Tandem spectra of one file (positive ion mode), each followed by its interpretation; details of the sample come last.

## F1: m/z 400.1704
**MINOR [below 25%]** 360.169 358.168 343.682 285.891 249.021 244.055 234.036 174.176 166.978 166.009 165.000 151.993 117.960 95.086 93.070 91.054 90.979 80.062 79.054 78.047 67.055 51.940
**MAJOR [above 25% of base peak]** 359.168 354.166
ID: Mass differences fit CH2O2 to 354.166. By mass alone: 79.054 C6H7+, 67.055 C5H7+. Ranked ion formulas (unconfirmed): C21H26N3O3S+ (score 0.15, explains 72%). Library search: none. Retention time: 7.8 min.

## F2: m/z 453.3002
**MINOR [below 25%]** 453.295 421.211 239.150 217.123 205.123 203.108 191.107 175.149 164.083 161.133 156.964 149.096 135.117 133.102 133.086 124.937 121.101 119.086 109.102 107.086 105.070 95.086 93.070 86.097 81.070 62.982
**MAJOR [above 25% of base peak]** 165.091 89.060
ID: Best ion formula, uncertain: C29H41O4+. A better scan would help confirm this. Retention time: 7.9 min.
Annotated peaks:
81.070 C6H9+
93.070 C7H9+
95.086 C7H11+
105.070 C8H9+
107.086 C8H11+
109.102 C8H13+
121.101 C9H13+
133.102 C10H13+
135.117 C10H15+
161.133 C12H17+
165.091 C10H13O2+
191.107 C12H15O2+
203.108 C13H15O2+
205.123 C13H17O2+

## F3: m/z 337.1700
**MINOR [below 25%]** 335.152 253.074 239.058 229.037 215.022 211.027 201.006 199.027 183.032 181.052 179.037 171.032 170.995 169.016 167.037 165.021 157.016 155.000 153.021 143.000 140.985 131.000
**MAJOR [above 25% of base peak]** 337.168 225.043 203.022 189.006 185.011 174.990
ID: Likely nickel adduct ion: NiC15H35O2S+. Retention time: 7.9 min.

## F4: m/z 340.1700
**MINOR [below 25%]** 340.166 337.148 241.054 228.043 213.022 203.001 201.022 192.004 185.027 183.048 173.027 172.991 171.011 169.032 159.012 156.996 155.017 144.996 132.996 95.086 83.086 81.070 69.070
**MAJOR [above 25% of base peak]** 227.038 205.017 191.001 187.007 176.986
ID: By mass alone: 95.086 C7H11+, 83.086 C6H11+, 81.070 C6H9+, 69.070 C5H9+. No confident formula. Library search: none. Retention time: 7.9 min.

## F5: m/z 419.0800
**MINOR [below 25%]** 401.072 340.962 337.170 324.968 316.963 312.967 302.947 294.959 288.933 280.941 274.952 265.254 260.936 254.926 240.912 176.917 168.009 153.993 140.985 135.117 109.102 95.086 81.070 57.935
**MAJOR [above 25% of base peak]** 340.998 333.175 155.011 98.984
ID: Likely inorganic or metal-containing ion. A better scan would help confirm this. Retention time: 7.9 min.

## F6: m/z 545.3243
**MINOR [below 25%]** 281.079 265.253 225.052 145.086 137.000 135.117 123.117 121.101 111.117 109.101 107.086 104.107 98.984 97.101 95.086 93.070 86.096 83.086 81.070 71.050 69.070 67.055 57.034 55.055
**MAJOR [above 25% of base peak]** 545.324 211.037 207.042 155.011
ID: By mass alone: 121.101 C9H13+, 109.101 C8H13+, 104.107 C5H14NO+, 97.101 C7H13+, 95.086 C7H11+, 83.086 C6H11+, 81.070 C6H9+, 71.050 C4H7O+, 69.070 C5H9+, 67.055 C5H7+, 55.055 C4H7+. No confident formula. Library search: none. Retention time: 7.9 min.

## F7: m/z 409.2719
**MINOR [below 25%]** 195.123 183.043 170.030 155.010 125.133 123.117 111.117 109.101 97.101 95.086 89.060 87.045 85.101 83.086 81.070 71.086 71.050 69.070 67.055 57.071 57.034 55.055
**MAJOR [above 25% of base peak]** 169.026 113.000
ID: Ion C20H42O6P+, likely [M+H]+ of C20H41O6P; structure open. Retention time: 7.9 min.
Annotated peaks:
57.034 C3H5O+
57.071 C4H9+
69.070 C5H9+
71.086 C5H11+
81.070 C6H9+
83.086 C6H11+
85.101 C6H13+
95.086 C7H11+
97.101 C7H13+
111.117 C8H15+
113.000 CH6O4P+
169.026 C4H10O5P+
Chance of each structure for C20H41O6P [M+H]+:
0.19 CCCCCCCCCCCCCCCC1OCC(COP(=O)(O)OC)O1 (in silico)
0.81 not listed

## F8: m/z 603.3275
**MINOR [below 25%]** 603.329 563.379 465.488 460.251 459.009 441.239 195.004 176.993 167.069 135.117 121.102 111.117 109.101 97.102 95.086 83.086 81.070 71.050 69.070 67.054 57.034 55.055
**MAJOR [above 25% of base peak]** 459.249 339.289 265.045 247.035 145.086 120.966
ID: Best ion formula, uncertain: C28H53NaO10P+. Retention time: 7.9 min.
Annotated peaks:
67.054 C5H7+
69.070 C5H9+
71.050 C4H7O+
81.070 C6H9+
83.086 C6H11+
95.086 C7H11+
97.102 C7H13+
109.101 C8H13+
145.086 C7H13O3+
176.993 C3H7NaO5P+
195.004 C3H9NaO6P+
247.035 C7H13NaO6P+
265.045 C7H15NaO7P+
339.289 C21H39O3+
441.239 C21H39NaO6P+
459.249 C21H41NaO7P+
603.329 C28H53NaO10P+ precursor

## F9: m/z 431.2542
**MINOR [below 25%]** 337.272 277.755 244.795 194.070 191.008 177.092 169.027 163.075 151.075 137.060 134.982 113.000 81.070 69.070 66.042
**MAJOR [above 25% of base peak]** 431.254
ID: Best ion formula, uncertain: C20H41NaO6P+. Retention time: 7.9 min.
Annotated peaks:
69.070 C5H9+
81.070 C6H9+
134.982 CH5NaO4P+
137.060 C8H9O2+
151.075 C9H11O2+
163.075 C10H11O2+
177.092 C11H13O2+
191.008 C4H9NaO5P+
337.272 C19H38NaO3+
431.254 C20H41NaO6P+ precursor
Chance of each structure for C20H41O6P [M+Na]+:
0.13 CCCCCCCCCCCCCCCC1OCC(COP(=O)(O)OC)O1 (in silico)
0.87 not listed

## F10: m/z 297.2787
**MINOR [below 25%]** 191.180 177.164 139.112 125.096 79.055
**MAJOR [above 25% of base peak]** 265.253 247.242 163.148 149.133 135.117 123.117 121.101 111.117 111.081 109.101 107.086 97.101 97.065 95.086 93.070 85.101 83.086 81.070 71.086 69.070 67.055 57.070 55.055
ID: A weak lead: FA 18:1 methyl ester, C19H36O2, [M+H]+. Retention time: 7.9 min.
Annotated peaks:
55.055 C4H7+
57.070 C4H9+
67.055 C5H7+
69.070 C5H9+
71.086 C5H11+
79.055 C6H7+
81.070 C6H9+
83.086 C6H11+
85.101 C6H13+
93.070 C7H9+
95.086 C7H11+
97.065 C6H9O+
97.101 C7H13+
107.086 C8H11+
109.101 C8H13+
111.081 C7H11O+
111.117 C8H15+
121.101 C9H13+
123.117 C9H15+
125.096 C8H13O+
135.117 C10H15+
139.112 C9H15O+
149.133 C11H17+
163.148 C12H19+
247.242 C18H31+
265.253 C18H33O+

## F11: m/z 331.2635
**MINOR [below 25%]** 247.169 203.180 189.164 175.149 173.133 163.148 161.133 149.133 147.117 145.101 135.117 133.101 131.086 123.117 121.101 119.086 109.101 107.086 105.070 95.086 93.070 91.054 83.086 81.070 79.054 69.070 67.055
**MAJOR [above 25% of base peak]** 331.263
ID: A weak lead: FA 22:4;O, C22H36O3, [M+H-H2O]+. Retention time: 7.9 min.
Annotated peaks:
67.055 C5H7+
69.070 C5H9+
79.054 C6H7+
81.070 C6H9+
83.086 C6H11+
91.054 C7H7+
93.070 C7H9+
95.086 C7H11+
105.070 C8H9+
107.086 C8H11+
109.101 C8H13+
119.086 C9H11+
121.101 C9H13+
123.117 C9H15+
131.086 C10H11+
133.101 C10H13+
135.117 C10H15+
145.101 C11H13+
147.117 C11H15+
149.133 C11H17+
161.133 C12H17+
163.148 C12H19+
173.133 C13H17+
175.149 C13H19+
189.164 C14H21+
203.180 C15H23+
247.169 C16H23O2+
331.263 C22H35O2+ precursor

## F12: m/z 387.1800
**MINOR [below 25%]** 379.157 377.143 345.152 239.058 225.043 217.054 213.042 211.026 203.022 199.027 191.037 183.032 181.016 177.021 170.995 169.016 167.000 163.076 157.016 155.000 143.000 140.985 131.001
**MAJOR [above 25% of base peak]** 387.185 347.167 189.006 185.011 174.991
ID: Likely metal adduct ion. Retention time: 7.9 min.

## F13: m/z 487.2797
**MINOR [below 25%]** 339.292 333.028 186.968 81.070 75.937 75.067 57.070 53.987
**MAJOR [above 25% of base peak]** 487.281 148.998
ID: Ion C23H45NaO7P+, likely [M+Na]+ of C23H45O7P; structure open. Class: Glycerophospholipids. A better scan would help confirm this. Retention time: 8.0 min.
Annotated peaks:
57.070 C4H9+
81.070 C6H9+
148.998 C2H7NaO4P+
487.281 C23H45NaO7P+ precursor
Chance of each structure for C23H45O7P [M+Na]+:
0.35 CCCCCCCCC=CCCCCCCCC(=O)OCC(O)COP(=O)(O)OCC
0.10 CCCCCCCCC=CCCCCCCCC(=O)OCC(O)COP(=O)(OC)OC
0.03 CCCCCCCCC=CCCCCCCCC(=O)OC(CO)COP(=O)(O)OCC (in silico)
0.52 not listed

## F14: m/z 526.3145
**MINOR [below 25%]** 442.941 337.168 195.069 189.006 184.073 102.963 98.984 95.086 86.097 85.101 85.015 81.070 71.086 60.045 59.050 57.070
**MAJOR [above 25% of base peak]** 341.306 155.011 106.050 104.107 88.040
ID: A weak lead: LPS 18:0, C24H48NO9P, [M+H]+. Retention time: 8.0 min.
Annotated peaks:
57.070 C4H9+
59.050 C3H7O+
60.045 C2H6NO+
71.086 C5H11+
81.070 C6H9+
85.101 C6H13+
86.097 C5H12N+
88.040 C3H6NO2+
95.086 C7H11+
98.984 H4O4P+
104.107 C5H14NO+
106.050 C3H8NO3+
155.011 C3H8O5P+
184.073 C5H15NO4P+
341.306 C21H41O3+

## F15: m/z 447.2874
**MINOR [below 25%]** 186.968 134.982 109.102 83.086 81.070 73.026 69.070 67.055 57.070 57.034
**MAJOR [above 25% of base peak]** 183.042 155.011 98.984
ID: Best ion formula, uncertain: C23H44O6P+. This ion alone may not settle the call. Retention time: 8.0 min.
Annotated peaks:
98.984 H4O4P+
155.011 C3H8O5P+
183.042 C5H12O5P+

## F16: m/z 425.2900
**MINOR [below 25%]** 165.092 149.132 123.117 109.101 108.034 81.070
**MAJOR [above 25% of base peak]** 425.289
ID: Best ion formula, uncertain: C24H41O6+. Retention time: 8.0 min.
Annotated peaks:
81.070 C6H9+
109.101 C8H13+
123.117 C9H15+
149.132 C11H17+
165.092 C10H13O2+
425.289 C24H41O6+ precursor
Chance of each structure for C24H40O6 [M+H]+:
0.16 Vitextrifolin b, COC1CC2(CCC3(O2)C(C)CCC2C(C)(C)C(OC(C)=O)CCC23C)C(OC)O1
0.09 COC1CC2(CCC3(O2)C(C)CC(OC(C)=O)C2C(C)(C)CCCC23C)C(OC)O1
0.75 not listed

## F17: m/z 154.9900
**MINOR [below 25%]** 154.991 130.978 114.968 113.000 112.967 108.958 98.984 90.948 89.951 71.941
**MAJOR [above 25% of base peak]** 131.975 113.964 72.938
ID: Likely inorganic or metal-containing ion. Retention time: 8.0 min.

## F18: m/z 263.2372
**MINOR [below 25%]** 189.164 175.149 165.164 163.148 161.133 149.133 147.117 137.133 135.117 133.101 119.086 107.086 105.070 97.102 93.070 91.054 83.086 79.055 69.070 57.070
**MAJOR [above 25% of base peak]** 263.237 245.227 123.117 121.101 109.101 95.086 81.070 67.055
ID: Composition C18H31O+; not identified further. Class: Fatty Acyls. Retention time: 8.0 min.
Annotated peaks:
57.070 C4H9+
67.055 C5H7+
69.070 C5H9+
79.055 C6H7+
81.070 C6H9+
83.086 C6H11+
91.054 C7H7+
93.070 C7H9+
95.086 C7H11+
97.102 C7H13+
105.070 C8H9+
107.086 C8H11+
109.101 C8H13+
119.086 C9H11+
121.101 C9H13+
123.117 C9H15+
133.101 C10H13+
135.117 C10H15+
137.133 C10H17+
147.117 C11H15+
149.133 C11H17+
161.133 C12H17+
163.148 C12H19+
165.164 C12H21+
175.149 C13H19+
189.164 C14H21+
245.227 C18H29+
263.237 C18H31O+ precursor

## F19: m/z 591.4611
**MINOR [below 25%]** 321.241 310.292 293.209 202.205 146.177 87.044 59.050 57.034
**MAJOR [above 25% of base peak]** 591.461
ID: Best ion formula, uncertain: C34H64NaO6+. A better scan would help confirm this. Retention time: 8.1 min.
Annotated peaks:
57.034 C3H5O+
59.050 C3H7O+
87.044 C4H7O2+
293.209 C16H30NaO3+
321.241 C18H34NaO3+
591.461 C34H64NaO6+ precursor
Chance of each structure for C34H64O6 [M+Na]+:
0.10 4,7-di(nonanoyloxy)heptyl nonanoate, CCCCCCCCC(=O)OCCCC(CCCOC(=O)CCCCCCCC)OC(=O)CCCCCCCC
0.90 not listed

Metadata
Organism or sample type: Mus musculus
Instrument: Q Exactive
Sample: extract: methanol-water (1:1); method: reverse phase C18, positive ESI, Q Exactive; material: caecum
Data set: ABX 3D Mouse Plates 1-16
MassIVE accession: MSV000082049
